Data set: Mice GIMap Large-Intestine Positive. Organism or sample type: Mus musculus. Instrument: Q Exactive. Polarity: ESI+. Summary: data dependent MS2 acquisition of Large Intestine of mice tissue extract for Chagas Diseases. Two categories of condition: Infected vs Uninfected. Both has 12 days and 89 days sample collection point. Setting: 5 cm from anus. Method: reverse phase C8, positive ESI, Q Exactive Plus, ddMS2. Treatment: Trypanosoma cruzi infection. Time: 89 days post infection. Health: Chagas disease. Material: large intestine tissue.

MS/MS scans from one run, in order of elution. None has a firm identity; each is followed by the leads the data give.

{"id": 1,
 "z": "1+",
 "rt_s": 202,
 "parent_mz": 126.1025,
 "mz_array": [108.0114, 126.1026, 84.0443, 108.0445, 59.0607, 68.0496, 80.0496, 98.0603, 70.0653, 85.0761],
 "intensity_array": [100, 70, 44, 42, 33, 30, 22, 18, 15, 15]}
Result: Likely formula C6H11N3 ([M+H]+, ion C6H12N3+).

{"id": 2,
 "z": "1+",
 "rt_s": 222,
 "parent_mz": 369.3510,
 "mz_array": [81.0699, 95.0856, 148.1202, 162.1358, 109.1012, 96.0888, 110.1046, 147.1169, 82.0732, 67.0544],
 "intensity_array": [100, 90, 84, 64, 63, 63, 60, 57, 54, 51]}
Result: Best ion formula, uncertain: C27H45+. Likely class: Steroids and steroid derivatives.
Annotated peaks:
- 147.1169 C11H15+
- 109.1012 C8H13+
- 95.0856 C7H11+
- 81.0699 C6H9+
- 67.0544 C5H7+

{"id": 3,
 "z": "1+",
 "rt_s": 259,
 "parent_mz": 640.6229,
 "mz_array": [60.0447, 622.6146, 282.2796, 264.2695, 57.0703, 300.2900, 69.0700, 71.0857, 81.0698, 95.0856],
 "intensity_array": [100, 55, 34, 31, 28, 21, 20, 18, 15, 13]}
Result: Tentatively the lipid Cer 40:0;O3 (C40H81NO4, [M+H]+).
Annotated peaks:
- 622.6146 C40H80NO3+ (loss of H2O)
- 300.2900 C18H38NO2+
- 282.2796 C18H36NO+
- 264.2695 C18H34N+
- 95.0856 C7H11+
- 81.0698 C6H9+
- 71.0857 C5H11+
- 69.0700 C5H9+
- 60.0447 C2H6NO+
- 57.0703 C4H9+

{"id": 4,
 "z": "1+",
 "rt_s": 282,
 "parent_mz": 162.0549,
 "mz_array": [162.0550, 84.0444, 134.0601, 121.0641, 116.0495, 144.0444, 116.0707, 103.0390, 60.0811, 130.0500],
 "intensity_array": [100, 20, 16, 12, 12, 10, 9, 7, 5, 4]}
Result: Likely formula C9H7NO2 ([M+H]+, ion C9H8NO2+).

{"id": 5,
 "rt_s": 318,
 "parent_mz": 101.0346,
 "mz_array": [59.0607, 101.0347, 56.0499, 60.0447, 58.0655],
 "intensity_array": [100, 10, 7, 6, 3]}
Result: No confident match or formula.

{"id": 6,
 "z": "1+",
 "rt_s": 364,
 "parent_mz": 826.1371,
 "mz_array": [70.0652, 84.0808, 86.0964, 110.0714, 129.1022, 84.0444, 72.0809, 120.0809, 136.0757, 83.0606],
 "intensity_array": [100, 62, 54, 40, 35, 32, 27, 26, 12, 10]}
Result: Low-mass fragments fit 136.0757 C8H10NO+, 129.1022 C6H13N2O+, 120.0809 C8H10N+, 110.0714 C5H8N3+, 86.0964 C5H12N+, 84.0808 C5H10N+, 84.0444 C4H6NO+, 83.0606 C4H7N2+, 72.0809 C4H10N+, 70.0652 C4H8N+.

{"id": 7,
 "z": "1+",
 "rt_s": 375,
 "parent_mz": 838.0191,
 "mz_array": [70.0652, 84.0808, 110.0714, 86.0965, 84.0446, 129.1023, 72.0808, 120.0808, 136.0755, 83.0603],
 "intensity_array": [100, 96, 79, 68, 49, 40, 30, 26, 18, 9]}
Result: Low-mass fragments fit 136.0755 C8H10NO+, 129.1023 C6H13N2O+, 120.0808 C8H10N+, 110.0714 C5H8N3+, 86.0965 C5H12N+, 84.0808 C5H10N+, 84.0446 C4H6NO+, 83.0603 C4H7N2+, 72.0808 C4H10N+, 70.0652 C4H8N+.

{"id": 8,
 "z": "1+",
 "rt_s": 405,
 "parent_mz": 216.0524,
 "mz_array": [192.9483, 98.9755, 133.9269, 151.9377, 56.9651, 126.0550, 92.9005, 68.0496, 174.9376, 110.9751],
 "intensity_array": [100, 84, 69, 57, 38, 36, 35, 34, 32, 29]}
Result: Low-mass fragments fit 126.0550 C6H8NO2+, 68.0496 C4H6N+.
